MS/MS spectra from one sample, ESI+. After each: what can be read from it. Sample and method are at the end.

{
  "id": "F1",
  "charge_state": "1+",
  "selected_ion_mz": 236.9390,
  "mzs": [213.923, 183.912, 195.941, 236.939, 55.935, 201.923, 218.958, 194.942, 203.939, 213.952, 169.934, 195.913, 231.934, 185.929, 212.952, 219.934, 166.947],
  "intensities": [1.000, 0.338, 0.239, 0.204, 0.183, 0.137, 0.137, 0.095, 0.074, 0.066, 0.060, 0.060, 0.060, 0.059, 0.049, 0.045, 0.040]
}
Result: Likely inorganic or metal-containing ion. (p = 0.80). Retention time: 57 s.

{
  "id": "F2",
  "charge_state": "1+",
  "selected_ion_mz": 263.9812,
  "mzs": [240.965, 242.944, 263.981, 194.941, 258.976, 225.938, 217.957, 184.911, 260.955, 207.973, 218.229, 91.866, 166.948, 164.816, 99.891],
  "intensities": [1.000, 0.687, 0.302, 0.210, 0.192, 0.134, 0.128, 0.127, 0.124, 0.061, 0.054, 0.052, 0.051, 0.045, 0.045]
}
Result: Likely inorganic or metal-containing ion. (p = 0.80). Retention time: 57 s.

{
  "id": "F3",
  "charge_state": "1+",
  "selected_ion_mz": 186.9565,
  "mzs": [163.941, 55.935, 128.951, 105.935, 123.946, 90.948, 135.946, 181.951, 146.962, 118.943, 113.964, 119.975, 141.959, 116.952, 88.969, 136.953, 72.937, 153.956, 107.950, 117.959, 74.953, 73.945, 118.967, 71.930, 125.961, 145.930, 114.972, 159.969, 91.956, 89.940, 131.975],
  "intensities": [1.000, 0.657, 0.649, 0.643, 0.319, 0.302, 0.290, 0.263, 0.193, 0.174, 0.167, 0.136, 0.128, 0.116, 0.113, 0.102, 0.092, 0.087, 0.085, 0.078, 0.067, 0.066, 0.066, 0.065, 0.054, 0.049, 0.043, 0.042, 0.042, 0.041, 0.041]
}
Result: Likely inorganic or metal-containing ion. (p = 0.80). Retention time: 64 s.

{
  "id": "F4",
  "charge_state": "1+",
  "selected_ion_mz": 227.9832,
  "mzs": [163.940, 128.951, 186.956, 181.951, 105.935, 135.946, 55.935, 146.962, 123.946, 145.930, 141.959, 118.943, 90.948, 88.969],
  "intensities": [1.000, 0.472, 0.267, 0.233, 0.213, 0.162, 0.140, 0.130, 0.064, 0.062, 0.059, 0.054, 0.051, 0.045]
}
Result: Likely inorganic or metal-containing ion. (p = 0.80). Retention time: 76 s.

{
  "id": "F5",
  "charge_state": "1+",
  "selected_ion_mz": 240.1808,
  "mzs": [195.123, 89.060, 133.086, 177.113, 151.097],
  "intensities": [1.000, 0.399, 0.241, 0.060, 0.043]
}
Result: Likely 3,6,9,12-Tetraoxatetradecan-1-ol, CCOCCOCCOCCOCCO (C10H22O5, [M+NH4]+). (p = 0.73). Retention time: 77 s.
Fragment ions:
195.123 = C8H19O5+ (loss of C2H7N)
177.113 = C8H17O4+ (loss of C2H9NO)
151.097 = C6H15O4+ (loss of C4H11NO)
89.060 = C4H9O2+
Structure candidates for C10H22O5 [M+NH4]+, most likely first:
3,6,9,12-Tetraoxatetradecan-1-ol, CCOCCOCCOCCOCCO 73%
something else 27%

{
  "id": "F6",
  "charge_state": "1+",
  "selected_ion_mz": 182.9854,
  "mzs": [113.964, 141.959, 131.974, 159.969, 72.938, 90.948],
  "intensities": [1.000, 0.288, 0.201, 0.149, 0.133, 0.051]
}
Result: Likely inorganic or metal-containing ion. (p = 0.80). Retention time: 77 s.

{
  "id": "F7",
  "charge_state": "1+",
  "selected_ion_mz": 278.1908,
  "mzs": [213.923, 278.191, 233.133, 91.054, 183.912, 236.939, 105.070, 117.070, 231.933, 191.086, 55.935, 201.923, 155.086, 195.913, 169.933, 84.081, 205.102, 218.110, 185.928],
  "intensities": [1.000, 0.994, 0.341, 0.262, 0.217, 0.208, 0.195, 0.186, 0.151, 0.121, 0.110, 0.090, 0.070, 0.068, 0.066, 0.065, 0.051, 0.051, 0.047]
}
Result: Composition C20H24N+; not identified further. Retention time: 78 s.

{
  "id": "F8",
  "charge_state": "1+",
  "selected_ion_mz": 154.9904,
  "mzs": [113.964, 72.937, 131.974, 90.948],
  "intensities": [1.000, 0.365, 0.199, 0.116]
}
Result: Likely inorganic or metal-containing ion. (p = 0.80). Retention time: 78 s.

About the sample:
Mass spectrometer: Q Exactive
Method: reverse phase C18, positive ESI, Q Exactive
Run type: pooled QC
Project: Burger ingredients common human diet
